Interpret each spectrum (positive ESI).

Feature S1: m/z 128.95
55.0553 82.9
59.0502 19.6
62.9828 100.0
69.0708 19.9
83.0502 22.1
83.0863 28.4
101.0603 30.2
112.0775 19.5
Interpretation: No annotation. Eluted at 2233 s.

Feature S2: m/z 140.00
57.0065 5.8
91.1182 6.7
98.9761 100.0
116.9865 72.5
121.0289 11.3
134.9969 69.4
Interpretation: Likely inorganic or metal-containing ion. Confidence 0.80. Eluted at 2238 s.

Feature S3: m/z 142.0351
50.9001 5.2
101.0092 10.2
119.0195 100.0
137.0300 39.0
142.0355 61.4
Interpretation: Likely magnesium adduct ion: MgC4H8NO3+. Confidence 0.95. Eluted at 2241 s.

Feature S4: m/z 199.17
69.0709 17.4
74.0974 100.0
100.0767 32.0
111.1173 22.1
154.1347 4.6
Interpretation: Small ions: 111.1173 C8H15+. Eluted at 2241 s.

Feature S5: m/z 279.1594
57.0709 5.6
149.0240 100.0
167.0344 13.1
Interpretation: Unknown. Eluted at 2246 s.

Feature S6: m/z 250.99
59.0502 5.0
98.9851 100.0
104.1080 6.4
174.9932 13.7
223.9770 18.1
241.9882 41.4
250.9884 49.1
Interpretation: Likely inorganic or metal-containing ion. Confidence 0.80. Eluted at 2247 s.

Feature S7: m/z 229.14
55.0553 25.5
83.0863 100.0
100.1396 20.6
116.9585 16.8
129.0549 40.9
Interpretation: No confident match or formula. Eluted at 2250 s.

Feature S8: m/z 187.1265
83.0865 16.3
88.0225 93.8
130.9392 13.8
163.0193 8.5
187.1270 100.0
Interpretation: No annotation. Eluted at 2251 s.

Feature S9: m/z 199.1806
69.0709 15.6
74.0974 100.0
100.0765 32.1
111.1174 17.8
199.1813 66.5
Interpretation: Small ions: 111.1174 C8H15+, 100.0765 C5H10NO+. Eluted at 2251 s.

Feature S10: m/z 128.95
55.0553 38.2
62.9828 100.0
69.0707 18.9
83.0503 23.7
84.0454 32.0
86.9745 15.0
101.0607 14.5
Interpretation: Not annotated. Eluted at 2254 s.

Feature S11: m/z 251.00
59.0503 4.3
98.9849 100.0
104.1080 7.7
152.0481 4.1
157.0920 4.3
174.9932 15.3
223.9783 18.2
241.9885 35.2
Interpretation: Likely inorganic or metal-containing ion. Confidence 0.80. Eluted at 2260 s.

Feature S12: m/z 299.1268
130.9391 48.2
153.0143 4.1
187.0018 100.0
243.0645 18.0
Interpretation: No confident match or formula. Eluted at 2267 s.

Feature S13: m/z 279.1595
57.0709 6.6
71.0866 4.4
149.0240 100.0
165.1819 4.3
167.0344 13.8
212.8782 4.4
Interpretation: No confident match or formula. Eluted at 2267 s.

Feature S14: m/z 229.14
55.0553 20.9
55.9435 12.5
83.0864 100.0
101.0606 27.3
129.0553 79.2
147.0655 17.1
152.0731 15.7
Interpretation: Unknown. Eluted at 2272 s.

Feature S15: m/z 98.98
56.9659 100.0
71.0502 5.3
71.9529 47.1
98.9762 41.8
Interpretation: Likely inorganic or metal-containing ion. Confidence 0.80. Eluted at 2276 s.

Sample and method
Species: Mesorhizobium_sp
Instrument: Q Exactive
Preparation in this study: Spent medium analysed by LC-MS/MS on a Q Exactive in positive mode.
Sample: method: Q Exactive, positive mode, LC-MS/MS; treatment: bacterial isolate incubation in plant exudates; strain: URHA0056; material: spent medium
Study: Avena isolates exudates uptake
Accession: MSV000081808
